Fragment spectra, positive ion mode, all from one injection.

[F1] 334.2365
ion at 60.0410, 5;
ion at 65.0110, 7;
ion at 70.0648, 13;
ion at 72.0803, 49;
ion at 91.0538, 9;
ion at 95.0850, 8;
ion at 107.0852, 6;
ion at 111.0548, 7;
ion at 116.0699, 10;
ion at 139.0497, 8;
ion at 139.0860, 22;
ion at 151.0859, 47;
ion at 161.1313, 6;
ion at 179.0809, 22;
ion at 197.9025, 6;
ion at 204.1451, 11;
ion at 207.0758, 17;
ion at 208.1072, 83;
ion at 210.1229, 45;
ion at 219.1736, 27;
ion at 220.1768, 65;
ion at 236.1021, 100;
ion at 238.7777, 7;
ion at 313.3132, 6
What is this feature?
Ion formula probably C20H32NO3+. Some main peaks are unassigned, so the spectrum may be mixed. Retention time: 157 s. CE 35.

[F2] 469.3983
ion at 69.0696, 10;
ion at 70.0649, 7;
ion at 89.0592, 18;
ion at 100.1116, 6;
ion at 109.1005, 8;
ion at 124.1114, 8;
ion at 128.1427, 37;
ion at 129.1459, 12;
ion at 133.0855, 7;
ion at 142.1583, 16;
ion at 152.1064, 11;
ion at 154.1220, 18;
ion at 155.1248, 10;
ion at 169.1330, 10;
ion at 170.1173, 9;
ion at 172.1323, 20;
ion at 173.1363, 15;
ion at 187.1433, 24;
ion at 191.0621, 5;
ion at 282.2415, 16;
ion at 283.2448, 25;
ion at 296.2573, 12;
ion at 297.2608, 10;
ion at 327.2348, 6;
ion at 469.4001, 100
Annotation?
No confident match or formula. The spectrum may be mixed. Retention time: 157 s. CE 35.

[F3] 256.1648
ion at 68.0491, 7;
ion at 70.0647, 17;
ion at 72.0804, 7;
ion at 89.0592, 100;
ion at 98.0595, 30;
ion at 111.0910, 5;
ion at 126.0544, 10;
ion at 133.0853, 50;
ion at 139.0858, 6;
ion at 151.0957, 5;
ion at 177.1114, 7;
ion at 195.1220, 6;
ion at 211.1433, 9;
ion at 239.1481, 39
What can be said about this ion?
Ion formula probably C12H22N3O3+. The spectrum may be mixed. Retention time: 158 s. CE 35.
Peaks: 68.0491 C4H6N+; 70.0647 C4H8N+; 72.0804 C4H10N+; 98.0595 C5H8NO+; 111.0910 C6H11N2+; 126.0544 C6H8NO2+; 139.0858 C7H11N2O+; 211.1433 C11H19N2O2+ (CH3NO lost)

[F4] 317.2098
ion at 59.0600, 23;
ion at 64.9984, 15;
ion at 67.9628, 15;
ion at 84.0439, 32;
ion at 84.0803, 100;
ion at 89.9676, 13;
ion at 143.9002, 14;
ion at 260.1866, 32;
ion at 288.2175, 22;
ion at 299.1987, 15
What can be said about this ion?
Precursor loses H2O to 299.1987. Retention time: 158 s. CE 35.

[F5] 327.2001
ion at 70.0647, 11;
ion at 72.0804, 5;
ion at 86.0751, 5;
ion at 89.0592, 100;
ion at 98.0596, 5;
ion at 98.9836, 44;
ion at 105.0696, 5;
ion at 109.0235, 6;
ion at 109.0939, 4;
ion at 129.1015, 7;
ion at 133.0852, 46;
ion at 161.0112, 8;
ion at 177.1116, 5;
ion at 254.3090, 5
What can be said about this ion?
Unknown. Retention time: 158 s. CE 35.

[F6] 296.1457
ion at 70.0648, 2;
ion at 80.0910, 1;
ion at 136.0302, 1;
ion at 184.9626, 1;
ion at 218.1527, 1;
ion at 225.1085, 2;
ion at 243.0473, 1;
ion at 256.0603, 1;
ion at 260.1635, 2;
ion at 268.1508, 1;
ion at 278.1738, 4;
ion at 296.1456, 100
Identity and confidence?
Ion formula probably C13H23NNaO5+. Another ion of the same compound would help confirm this. Retention time: 158 s. CE 35.

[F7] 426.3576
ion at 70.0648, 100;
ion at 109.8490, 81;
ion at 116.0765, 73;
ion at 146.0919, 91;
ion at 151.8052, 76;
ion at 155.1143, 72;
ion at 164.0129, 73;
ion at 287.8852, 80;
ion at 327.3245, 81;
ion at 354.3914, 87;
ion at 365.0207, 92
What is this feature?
Ion formula probably C25H48NO4+. This scan alone may not settle the call. Some main peaks are unassigned, so the spectrum may be mixed. Retention time: 159 s. CE 35.

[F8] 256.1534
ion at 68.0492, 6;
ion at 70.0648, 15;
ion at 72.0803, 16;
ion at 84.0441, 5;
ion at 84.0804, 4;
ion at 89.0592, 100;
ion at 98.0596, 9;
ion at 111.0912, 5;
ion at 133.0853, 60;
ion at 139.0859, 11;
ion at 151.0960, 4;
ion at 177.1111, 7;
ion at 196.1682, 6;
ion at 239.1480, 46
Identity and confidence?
Ion formula C13H22NO4+; adduct and structure open. This scan alone may not settle the call. The spectrum may be mixed. Retention time: 160 s. CE 35.
Peaks: 68.0492 C4H6N+; 70.0648 C4H8N+; 72.0803 C4H10N+; 84.0441 C4H6NO+; 84.0804 C5H10N+; 89.0592 C4H9O2+; 98.0596 C5H8NO+; 133.0853 C6H13O3+; 151.0960 C6H15O4+; 177.1111 C8H17O4+ (C5H5N lost)

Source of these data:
Mass spectrometer: Obitrap ID-X Tribrid
Sample metadata: method: HILIC, positive ESI, metabolomics; run type: pooled QC; material: Bone
Project: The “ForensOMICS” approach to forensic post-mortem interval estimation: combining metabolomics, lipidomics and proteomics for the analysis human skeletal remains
